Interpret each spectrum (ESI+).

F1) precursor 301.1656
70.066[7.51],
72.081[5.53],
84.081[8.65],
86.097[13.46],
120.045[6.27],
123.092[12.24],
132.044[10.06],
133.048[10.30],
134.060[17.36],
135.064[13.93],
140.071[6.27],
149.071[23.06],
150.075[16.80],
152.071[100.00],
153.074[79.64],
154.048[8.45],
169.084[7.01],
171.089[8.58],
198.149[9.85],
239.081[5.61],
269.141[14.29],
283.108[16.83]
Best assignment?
Precursor loses CH4O to 269.141. Fragments with one fitting formula: 152.071 C8H10NO2+, 140.071 C7H10NO2+, 123.092 C7H11N2+, 86.097 C5H12N+, 84.081 C5H10N+, 72.081 C4H10N+, 70.066 C4H8N+. Retention time: 413 s.

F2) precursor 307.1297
70.066[14.92] [C4H8N+],
72.081[14.11] [C4H10N+],
84.081[31.53] [C5H10N+],
86.097[41.90] [C5H12N+],
114.091[8.39] [C6H12NO+],
122.060[4.99] [C7H8NO+],
128.107[6.55] [C7H14NO+],
130.065[6.61] [C9H8N+],
137.045[10.77] [C4H9O5+],
156.139[7.15],
158.060[5.57] [C10H8NO+],
163.087[65.50] [C9H11N2O+],
164.094[5.37],
178.123[7.90] [C11H16NO+],
181.097[17.52] [C9H13N2O2+],
182.105[5.09],
223.086[8.65],
247.144[18.88],
247.180[18.40],
265.157[5.06],
289.157[6.52],
289.191[100.00]
What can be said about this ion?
C15H19N2O5+; most likely C15H18N2O5 as [M+H]+. No structure assigned. A better scan would help confirm this. Retention time: 413 s.

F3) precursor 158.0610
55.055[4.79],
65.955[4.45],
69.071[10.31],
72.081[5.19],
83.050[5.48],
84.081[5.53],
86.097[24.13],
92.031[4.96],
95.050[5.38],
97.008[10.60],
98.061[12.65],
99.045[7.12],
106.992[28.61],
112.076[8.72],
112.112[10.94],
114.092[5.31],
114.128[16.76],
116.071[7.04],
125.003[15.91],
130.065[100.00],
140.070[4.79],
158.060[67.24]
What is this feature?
Precursor loses CO to 130.065. Fragments with one fitting formula: 130.065 C9H8N+, 84.081 C5H10N+. Commonly read as 130.065 (indole methylene), though other structures fit. Retention time: 415 s.

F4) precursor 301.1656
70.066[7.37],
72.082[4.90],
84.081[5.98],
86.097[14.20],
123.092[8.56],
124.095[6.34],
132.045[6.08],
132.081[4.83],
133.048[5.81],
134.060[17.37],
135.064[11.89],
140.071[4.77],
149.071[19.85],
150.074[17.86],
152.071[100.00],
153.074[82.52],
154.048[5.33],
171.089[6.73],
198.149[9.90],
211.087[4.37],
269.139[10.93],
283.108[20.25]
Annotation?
Precursor loses CH4O to 269.139. Fragments with one fitting formula: 152.071 C8H10NO2+, 123.092 C7H11N2+, 86.097 C5H12N+, 84.081 C5H10N+, 70.066 C4H8N+. Retention time: 413 s.

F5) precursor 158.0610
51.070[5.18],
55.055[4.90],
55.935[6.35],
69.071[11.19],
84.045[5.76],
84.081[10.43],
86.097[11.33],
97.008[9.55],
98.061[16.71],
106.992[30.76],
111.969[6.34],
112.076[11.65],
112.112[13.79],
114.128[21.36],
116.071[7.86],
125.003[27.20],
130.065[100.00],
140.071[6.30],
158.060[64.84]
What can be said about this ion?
Precursor loses CO to 130.065. Fragments with one fitting formula: 130.065 C9H8N+, 84.081 C5H10N+. Commonly read as 130.065 (indole methylene), though other structures fit. Retention time: 411 s.

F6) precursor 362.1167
70.066[12.88] [C4H8N+],
72.081[8.92] [C4H10N+],
84.045[9.88] [C4H6NO+],
84.082[18.82] [C5H10N+],
86.097[21.25] [C5H12N+],
92.030[12.98],
100.076[16.66] [C5H10NO+],
110.072[65.53] [C5H8N3+],
111.056[27.20] [C5H7N2O+],
111.075[31.25],
123.079[62.11] [C6H9N3+•],
124.088[83.45],
125.091[45.31],
144.081[14.44] [C10H10N+],
146.060[31.98] [C9H8NO+],
159.092[34.33] [C10H11N2+],
175.054[16.67] [C6H11N2O2S+],
188.071[100.00] [C11H10NO2+],
200.082[77.64] [C11H10N3O+],
207.113[22.18] [C11H15N2O2+],
250.099[9.58] [C15H12N3O+],
254.115[8.89] [C11H16N3O4+]
Identity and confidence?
C17H20N3O4S+; most likely C17H19N3O4S as [M+H]+. No structure assigned. Retention time: 409 s.

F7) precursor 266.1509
70.066[11.33] [C4H8N+],
72.082[14.28] [C4H10N+],
84.082[9.83] [C5H10N+],
86.097[24.60] [C5H12N+],
92.030[4.97],
93.071[6.29] [C7H9+],
100.076[9.44] [C5H10NO+],
112.113[8.06] [C7H14N+],
123.092[6.31] [C7H11N2+],
123.134[4.53],
132.081[5.60] [C9H10N+],
144.045[5.83] [C9H6NO+],
149.072[17.99] [C8H9N2O+],
167.082[100.00] [C8H11N2O2+]
Identity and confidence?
Ion formula probably C13H20N3O3+. A better scan would help confirm this. Retention time: 412 s.

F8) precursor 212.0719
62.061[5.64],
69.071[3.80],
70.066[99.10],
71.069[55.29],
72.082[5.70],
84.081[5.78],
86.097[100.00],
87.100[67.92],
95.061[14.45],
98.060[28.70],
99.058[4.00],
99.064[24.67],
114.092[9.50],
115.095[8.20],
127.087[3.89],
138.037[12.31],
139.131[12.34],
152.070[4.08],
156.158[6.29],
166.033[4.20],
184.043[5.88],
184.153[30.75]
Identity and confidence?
Fragments with one fitting formula: 95.061 C5H7N2+, 72.082 C4H10N+, 70.066 C4H8N+, 62.061 C2H8NO+. Commonly read as 70.066 (proline immonium), though other structures fit. Retention time: 412 s.

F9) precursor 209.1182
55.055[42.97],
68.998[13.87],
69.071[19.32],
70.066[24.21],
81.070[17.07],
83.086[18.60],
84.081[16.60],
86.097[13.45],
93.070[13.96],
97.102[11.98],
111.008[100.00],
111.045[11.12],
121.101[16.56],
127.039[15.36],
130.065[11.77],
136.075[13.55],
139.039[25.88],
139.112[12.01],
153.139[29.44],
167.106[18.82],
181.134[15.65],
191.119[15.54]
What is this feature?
Fragments with one fitting formula: 139.112 C9H15O+, 139.039 C7H7O3+, 130.065 C9H8N+, 127.039 C6H7O3+, 121.101 C9H13+, 111.045 C6H7O2+, 111.008 C5H3O3+, 97.102 C7H13+, 93.070 C7H9+, 86.097 C5H12N+, 84.081 C5H10N+, 83.086 C6H11+, 81.070 C6H9+, 70.066 C4H8N+, 69.071 C5H9+. Commonly read as 84.081 (lysine or pipecolate immonium), 70.066 (proline immonium), though other structures fit. Retention time: 412 s.

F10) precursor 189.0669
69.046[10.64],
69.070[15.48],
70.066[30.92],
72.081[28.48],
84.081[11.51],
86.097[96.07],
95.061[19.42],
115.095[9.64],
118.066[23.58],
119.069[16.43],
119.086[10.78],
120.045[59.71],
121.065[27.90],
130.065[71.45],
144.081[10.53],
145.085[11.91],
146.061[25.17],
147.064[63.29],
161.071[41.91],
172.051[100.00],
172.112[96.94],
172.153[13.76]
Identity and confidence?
Precursor loses HNCO to 146.061. Fragments with one fitting formula: 130.065 C9H8N+, 121.065 C8H9O+, 118.066 C8H8N+, 95.061 C5H7N2+, 69.070 C5H9+. Commonly read as 130.065 (indole methylene), though other structures fit. Retention time: 412 s.

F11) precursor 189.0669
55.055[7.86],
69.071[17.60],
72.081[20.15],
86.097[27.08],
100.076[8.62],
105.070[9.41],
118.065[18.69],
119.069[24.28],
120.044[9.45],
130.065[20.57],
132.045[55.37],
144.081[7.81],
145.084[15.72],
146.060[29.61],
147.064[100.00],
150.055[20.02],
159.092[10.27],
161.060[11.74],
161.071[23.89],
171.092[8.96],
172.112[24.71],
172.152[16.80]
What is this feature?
Precursor loses CO to 161.071. Fragments with one fitting formula: 130.065 C9H8N+, 118.065 C8H8N+, 105.070 C8H9+, 69.071 C5H9+. Commonly read as 130.065 (indole methylene), though other structures fit. Retention time: 415 s.

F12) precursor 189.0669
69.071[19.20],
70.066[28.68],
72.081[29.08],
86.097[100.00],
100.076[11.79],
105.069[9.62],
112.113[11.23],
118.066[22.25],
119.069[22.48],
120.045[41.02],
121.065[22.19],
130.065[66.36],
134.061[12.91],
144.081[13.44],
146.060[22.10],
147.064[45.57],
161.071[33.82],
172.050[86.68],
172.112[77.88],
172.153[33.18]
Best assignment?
Fragments with one fitting formula: 130.065 C9H8N+, 121.065 C8H9O+, 118.066 C8H8N+, 69.071 C5H9+. Commonly read as 130.065 (indole methylene), though other structures fit. Retention time: 412 s.

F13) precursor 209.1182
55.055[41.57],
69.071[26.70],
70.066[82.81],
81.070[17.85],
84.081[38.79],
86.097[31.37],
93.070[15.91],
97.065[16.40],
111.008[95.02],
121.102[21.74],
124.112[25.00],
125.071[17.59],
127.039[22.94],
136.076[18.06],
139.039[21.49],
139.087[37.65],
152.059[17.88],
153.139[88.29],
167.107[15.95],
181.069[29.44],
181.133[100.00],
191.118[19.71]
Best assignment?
Fragments with one fitting formula: 139.039 C7H7O3+, 127.039 C6H7O3+, 121.102 C9H13+, 111.008 C5H3O3+, 97.065 C6H9O+, 93.070 C7H9+, 86.097 C5H12N+, 84.081 C5H10N+, 81.070 C6H9+, 70.066 C4H8N+, 69.071 C5H9+, 55.055 C4H7+. Commonly read as 86.097 (leucine or isoleucine immonium), 84.081 (lysine or pipecolate immonium), 70.066 (proline immonium), though other structures fit. Retention time: 416 s.

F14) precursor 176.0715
55.055[3.58] [C4H7+],
59.953[3.23],
69.071[10.20],
72.081[5.07],
84.082[4.53],
86.097[14.48],
118.066[9.91] [C8H8N+],
120.044[6.35] [C7H6NO+],
120.082[3.57] [C8H10N+],
120.094[3.59],
130.065[28.83] [C9H8N+],
135.068[28.88] [C8H9NO+•],
137.940[4.14],
144.027[3.78],
144.044[11.33] [C9H6NO+],
148.039[6.04] [C8H6NO2+],
148.076[10.82] [C9H10NO+],
149.071[5.17],
158.061[6.90] [C10H8NO+],
158.097[12.23],
161.047[57.47] [C9H7NO2+•],
176.071[100.00] [precursor]
What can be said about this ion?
C10H10NO2+; most likely C10H9NO2 as [M+H]+. No structure assigned. Retention time: 415 s.

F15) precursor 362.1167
69.071[3.91],
70.066[52.83] [C4H8N+],
72.081[15.59] [C4H10N+],
84.081[11.76] [C5H10N+],
86.097[28.78] [C5H12N+],
100.076[17.99] [C5H10NO+],
114.092[10.68] [C6H12NO+],
120.045[20.79] [C7H6NO+],
130.065[5.91] [C9H8N+],
132.045[47.24] [C8H6NO+],
150.055[18.88] [C8H8NO2+],
155.118[62.26] [C8H15N2O+],
161.071[8.69] [C9H9N2O+],
169.133[19.96],
177.047[4.48],
177.104[5.06] [C10H13N2O+],
189.102[100.00] [C11H13N2O+],
203.119[4.86] [C12H15N2O+],
303.181[18.68],
319.213[18.69]
Which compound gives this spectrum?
C17H20N3O4S+; most likely C17H19N3O4S as [M+H]+. No structure assigned. Retention time: 413 s.

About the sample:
Organism: Caenorhabditis elegans
Instrument: Q Exactive HF
Material: spent medium (exo-metabolome)
Genotype: wild type (N2)
Method: MS2 acquisition: prm
Study: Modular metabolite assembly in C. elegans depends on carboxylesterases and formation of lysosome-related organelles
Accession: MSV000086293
